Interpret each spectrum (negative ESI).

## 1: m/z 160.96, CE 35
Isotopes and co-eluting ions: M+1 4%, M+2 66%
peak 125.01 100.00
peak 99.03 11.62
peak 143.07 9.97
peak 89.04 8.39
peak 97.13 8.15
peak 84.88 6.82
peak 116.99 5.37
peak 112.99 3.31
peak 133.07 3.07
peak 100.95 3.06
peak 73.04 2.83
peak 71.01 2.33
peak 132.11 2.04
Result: Best ion formula, uncertain: C6H3Cl2O-. Possibly formed in the source. It comes off at 2.8 min.

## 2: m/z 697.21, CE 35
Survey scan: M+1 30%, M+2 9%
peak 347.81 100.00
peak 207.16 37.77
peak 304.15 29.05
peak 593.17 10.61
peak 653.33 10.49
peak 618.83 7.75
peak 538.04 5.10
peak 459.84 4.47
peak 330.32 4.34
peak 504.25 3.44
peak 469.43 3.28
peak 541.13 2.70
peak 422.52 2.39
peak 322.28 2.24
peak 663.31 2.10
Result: Best ion formula, uncertain: C32H37N6O8S2-. This ion alone may not settle the call. It comes off at 2.8 min.

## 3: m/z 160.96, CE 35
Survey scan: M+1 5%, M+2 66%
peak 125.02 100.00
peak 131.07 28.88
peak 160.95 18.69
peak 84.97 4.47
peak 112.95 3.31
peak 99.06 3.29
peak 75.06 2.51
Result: Best ion formula, uncertain: C6H3Cl2O-. Possibly formed in the source. It comes off at 2.7 min.

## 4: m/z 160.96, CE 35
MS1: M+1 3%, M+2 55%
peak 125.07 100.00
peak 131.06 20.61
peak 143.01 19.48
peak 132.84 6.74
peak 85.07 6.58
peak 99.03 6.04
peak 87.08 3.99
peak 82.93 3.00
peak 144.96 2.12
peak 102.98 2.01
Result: Best ion formula, uncertain: C6H3Cl2O-. Possibly formed in the source. It comes off at 2.9 min.

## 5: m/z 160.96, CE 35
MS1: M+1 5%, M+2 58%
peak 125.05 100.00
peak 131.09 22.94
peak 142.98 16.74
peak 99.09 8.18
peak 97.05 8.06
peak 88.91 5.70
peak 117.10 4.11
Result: Best ion formula, uncertain: C6H3Cl2O-. Possibly formed in the source. It comes off at 2.8 min.

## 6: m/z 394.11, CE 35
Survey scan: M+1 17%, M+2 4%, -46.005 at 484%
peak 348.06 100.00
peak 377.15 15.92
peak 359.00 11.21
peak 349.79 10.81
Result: Best ion formula, uncertain: C17H20N3O6S-. This ion alone may not settle the call. It comes off at 2.9 min.

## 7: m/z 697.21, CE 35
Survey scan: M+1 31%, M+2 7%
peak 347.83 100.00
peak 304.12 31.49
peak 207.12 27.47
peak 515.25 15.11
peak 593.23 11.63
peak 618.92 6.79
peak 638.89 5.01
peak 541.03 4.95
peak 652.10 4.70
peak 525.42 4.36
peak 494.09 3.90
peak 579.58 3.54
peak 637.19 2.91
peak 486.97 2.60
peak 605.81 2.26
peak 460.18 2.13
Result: Best ion formula, uncertain: C32H37N6O8S2-. This ion alone may not settle the call. It comes off at 2.8 min.

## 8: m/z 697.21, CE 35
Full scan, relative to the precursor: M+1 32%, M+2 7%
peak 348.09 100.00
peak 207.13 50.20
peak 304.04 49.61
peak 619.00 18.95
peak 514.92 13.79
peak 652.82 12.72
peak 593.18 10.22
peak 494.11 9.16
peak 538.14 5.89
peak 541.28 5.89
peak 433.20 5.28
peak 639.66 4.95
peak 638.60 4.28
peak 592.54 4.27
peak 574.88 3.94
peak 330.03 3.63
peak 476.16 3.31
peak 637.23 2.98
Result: Tentatively Ampicillin, CC1(C)SC2C(NC(=O)C(N)c3ccccc3)C(=O)N2C1C(=O)O or a related isomer (C16H19N3O4S, [2M-H]-). This ion alone may not settle the call. It comes off at 2.9 min.

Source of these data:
Listed for the study as a whole: Jatropha curcas, blank sample
Acquired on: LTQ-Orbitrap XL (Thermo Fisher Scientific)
Sample metadata: organism: Jatropha curcas; dev stage: stage 2; isolate: KDRI2022_SE15_JC0002
Study: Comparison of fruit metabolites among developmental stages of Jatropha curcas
